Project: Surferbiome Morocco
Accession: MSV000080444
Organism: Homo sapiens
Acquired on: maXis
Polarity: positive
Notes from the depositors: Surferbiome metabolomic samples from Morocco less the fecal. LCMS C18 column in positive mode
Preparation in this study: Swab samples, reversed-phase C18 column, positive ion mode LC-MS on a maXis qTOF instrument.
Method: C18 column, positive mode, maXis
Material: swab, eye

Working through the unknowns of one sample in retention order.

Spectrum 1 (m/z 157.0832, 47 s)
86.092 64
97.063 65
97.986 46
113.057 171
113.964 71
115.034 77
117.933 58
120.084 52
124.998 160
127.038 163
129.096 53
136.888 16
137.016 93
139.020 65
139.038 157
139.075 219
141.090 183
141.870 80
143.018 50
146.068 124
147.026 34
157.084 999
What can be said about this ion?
Tentative composition C6H14NaO3+. Another ion of the same compound would help confirm this.

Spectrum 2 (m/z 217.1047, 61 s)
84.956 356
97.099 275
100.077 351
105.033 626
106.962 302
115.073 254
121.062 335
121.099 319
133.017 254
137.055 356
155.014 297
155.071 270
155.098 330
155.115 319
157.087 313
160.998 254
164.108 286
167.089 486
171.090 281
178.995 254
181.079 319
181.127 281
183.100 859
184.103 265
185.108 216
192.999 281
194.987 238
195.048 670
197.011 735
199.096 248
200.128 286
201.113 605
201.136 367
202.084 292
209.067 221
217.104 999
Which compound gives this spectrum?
Losses from the precursor: H2O to 199.096, HCl to 181.127.

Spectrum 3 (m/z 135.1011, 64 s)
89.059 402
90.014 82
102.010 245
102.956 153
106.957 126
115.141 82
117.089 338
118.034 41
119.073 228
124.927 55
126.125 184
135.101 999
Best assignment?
The ion is C6H15O3+. A better scan would help confirm this.

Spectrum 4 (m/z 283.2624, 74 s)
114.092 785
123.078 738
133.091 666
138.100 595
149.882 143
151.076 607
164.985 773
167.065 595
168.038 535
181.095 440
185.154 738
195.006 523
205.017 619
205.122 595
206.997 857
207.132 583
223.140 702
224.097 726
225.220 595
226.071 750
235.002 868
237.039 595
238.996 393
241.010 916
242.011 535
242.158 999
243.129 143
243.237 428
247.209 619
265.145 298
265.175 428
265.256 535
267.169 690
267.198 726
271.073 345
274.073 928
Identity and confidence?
Tentative composition C18H35O2+. A better scan would help confirm this. Some main peaks are unassigned, so the spectrum may be mixed.

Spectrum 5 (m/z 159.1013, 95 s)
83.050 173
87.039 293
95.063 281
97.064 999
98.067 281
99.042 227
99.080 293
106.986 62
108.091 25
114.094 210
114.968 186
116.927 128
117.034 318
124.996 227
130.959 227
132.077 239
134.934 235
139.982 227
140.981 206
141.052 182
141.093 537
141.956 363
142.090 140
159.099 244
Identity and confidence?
Tentative composition C8H15O3+. A better scan would help confirm this. Some main peaks are unassigned, so the spectrum may be mixed.

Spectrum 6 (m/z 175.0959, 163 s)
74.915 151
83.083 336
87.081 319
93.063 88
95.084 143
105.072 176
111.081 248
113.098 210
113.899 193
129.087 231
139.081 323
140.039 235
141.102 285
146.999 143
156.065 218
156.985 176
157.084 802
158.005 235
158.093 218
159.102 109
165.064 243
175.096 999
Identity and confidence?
Tentative composition C8H15O4+. A better scan would help confirm this.

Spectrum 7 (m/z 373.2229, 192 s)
83.048 29
89.061 42 C4H9O2+
93.083 23
107.085 23
109.100 149 C8H13+
112.003 23
119.085 95
121.097 37
123.113 23
133.098 77
135.117 246 C10H15+
137.095 31
144.079 25
149.057 47
149.136 31
151.110 25
157.085 32
162.070 25
175.147 146
176.147 45
179.070 42 C10H11O3+
193.158 303
194.161 77
199.124 23
209.155 51 C13H21O2+
211.170 999 C13H23O2+
212.171 165
219.066 26
221.077 23
319.158 26
327.220 28
337.202 56 C19H29O5+
339.110 23
339.184 28
357.135 33
373.221 40 precursor
Annotation?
C19H33O7+; most likely C19H32O7 as [M+H]+. No structure assigned. A better scan would help confirm this. (p = 0.75)

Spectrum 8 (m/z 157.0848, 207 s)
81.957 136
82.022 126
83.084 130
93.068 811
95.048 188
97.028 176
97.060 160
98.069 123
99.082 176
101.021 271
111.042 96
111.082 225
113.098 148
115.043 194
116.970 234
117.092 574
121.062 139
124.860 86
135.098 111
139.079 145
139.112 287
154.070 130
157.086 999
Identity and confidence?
Losses from the precursor: C2H6O to 111.042, C4H8 to 101.021, CH2O2 + H2O to 93.068, C2H2O3 to 83.084.

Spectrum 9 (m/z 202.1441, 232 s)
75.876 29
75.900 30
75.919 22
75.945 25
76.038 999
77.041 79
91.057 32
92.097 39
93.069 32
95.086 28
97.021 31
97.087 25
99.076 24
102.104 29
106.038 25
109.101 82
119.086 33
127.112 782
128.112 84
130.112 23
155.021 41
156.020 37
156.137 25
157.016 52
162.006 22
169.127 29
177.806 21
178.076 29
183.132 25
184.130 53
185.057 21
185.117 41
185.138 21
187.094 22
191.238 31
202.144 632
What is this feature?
The ion is C10H20NO3+. A better scan would help confirm this.

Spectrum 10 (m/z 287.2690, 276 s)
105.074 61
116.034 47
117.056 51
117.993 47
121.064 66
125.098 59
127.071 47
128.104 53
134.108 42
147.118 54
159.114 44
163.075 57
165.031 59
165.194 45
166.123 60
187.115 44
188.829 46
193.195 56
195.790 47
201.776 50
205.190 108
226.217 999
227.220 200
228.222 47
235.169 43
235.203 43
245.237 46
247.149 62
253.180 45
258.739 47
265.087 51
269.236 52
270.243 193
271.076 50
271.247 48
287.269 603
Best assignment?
Losses from the precursor: NH3 to 270.243. Candidate ion formulas, none certain: C16H35N2O2+, score 0.38.

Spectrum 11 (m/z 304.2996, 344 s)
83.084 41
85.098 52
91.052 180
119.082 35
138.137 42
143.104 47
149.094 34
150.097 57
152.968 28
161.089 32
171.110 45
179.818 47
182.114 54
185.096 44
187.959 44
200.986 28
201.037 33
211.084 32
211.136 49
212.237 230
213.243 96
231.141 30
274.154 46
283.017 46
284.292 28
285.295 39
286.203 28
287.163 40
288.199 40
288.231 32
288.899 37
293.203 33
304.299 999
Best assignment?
The ion is C21H38N+. A better scan would help confirm this.

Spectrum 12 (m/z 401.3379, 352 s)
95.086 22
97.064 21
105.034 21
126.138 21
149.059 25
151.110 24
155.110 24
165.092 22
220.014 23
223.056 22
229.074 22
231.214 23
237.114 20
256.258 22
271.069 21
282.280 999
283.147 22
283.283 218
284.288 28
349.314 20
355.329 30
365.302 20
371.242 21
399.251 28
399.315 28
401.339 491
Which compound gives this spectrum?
Candidate ion formulas, none certain: C22H45N2O4+, score 0.49.

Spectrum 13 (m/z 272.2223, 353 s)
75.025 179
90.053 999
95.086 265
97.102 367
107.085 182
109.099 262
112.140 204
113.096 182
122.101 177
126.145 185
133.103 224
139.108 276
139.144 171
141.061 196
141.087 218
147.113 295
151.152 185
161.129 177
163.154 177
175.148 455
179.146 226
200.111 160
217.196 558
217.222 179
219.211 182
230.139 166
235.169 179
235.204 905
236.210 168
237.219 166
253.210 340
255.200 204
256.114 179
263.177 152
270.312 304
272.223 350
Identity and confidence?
The ion is C15H30NO3+. A better scan would help confirm this. Some main peaks are unassigned, so the spectrum may be mixed.

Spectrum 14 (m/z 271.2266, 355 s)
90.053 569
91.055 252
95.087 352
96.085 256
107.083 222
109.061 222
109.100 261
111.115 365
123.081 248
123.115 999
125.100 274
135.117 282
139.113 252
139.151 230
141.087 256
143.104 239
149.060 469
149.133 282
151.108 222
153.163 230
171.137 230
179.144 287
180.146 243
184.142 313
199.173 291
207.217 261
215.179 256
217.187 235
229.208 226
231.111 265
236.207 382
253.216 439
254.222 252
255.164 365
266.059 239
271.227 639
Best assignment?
Tentative composition C16H31O3+. A better scan would help confirm this.

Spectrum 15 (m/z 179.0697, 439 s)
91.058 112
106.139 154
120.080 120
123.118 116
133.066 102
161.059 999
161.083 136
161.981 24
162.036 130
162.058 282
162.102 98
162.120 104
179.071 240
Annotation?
Losses from the precursor: H2O to 161.059.

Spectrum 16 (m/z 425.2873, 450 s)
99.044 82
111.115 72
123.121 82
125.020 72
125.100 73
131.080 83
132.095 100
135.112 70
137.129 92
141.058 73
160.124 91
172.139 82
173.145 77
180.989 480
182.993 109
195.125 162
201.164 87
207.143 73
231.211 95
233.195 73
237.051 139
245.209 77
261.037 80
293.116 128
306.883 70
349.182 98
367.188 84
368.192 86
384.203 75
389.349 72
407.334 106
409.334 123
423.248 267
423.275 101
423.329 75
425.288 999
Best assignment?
Tentative composition C22H42NaO6+. Another ion of the same compound would help confirm this.

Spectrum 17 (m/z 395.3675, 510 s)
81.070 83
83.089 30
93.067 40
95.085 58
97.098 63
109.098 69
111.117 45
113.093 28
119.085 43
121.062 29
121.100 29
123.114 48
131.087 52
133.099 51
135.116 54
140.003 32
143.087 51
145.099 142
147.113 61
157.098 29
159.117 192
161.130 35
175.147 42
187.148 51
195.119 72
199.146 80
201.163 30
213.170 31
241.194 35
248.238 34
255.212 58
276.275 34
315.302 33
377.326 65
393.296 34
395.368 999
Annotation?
Tentative composition C29H47+. A better scan would help confirm this.
